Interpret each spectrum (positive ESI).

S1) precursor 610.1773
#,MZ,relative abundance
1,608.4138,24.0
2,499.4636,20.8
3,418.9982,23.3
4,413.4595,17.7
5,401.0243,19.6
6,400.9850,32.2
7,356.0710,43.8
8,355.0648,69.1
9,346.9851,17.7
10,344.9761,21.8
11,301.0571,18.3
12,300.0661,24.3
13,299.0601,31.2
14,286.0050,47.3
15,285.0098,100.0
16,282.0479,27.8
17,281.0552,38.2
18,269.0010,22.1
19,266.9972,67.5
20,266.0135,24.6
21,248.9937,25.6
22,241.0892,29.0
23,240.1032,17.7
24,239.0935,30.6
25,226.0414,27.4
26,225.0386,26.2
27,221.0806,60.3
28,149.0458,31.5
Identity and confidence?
Likely siloxane background ion. This scan alone may not settle the call. Estimated probability 0.91. RT = 9.0 min

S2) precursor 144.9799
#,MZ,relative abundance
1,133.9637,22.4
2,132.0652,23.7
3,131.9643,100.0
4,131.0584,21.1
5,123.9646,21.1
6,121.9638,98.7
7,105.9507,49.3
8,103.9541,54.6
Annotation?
Likely inorganic or metal-containing ion. Estimated probability 0.80. RT = 9.1 min

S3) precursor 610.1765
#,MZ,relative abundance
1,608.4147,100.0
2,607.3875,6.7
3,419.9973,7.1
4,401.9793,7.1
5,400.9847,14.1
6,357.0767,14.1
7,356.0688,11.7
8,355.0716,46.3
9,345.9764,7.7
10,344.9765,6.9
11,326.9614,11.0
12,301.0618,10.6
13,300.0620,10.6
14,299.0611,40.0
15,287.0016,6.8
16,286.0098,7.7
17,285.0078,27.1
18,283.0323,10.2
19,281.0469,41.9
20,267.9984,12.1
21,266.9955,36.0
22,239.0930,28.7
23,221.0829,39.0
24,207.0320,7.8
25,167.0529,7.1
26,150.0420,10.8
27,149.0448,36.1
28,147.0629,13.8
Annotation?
Likely siloxane background ion. This scan alone may not settle the call. Estimated probability 0.87. RT = 8.9 min

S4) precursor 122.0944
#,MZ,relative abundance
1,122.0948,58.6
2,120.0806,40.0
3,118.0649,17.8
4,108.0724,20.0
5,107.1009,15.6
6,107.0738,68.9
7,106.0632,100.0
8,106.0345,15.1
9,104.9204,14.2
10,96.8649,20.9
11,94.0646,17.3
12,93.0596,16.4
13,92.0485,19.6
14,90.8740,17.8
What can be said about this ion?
Likely formula C8H11N ([M+H]+, ion C8H12N+). Estimated probability 0.90. RT = 8.9 min.
Annotated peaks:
122.0948 = precursor
106.0632 = C7H8N+ (loss of CH4)
94.0646 = C6H8N+ (loss of C2H4)
92.0485 = C6H6N+ (loss of C2H6)
Chance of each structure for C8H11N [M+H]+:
2,4,6-Trimethylpyridine, Cc1cc(C)nc(C)c1 0.13
N,N-Dimethylaniline, CN(C)c1ccccc1 0.06
none of these 0.81

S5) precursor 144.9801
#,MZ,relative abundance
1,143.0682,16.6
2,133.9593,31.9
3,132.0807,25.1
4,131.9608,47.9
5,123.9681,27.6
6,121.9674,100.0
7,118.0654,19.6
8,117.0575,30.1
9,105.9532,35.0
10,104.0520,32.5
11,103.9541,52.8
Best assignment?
Likely inorganic or metal-containing ion. Estimated probability 0.80. RT = 9.1 min

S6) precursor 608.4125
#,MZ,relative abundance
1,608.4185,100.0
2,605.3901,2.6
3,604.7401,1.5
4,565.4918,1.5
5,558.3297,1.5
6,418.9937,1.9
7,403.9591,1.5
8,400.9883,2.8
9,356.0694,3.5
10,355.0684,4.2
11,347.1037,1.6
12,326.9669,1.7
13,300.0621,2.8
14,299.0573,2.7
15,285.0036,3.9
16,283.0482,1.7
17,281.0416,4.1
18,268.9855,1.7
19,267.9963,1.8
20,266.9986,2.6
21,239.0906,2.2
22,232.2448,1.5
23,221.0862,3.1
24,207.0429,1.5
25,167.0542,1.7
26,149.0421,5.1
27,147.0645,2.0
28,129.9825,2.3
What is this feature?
Likely siloxane background ion. This scan alone may not settle the call. Estimated probability 0.93. RT = 8.8 min

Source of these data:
Acquired on: maXis
Sample: run type: standard; extract: methanol; dose: 10 µM
Project: NIH Pharmacologically Active Library
Accession: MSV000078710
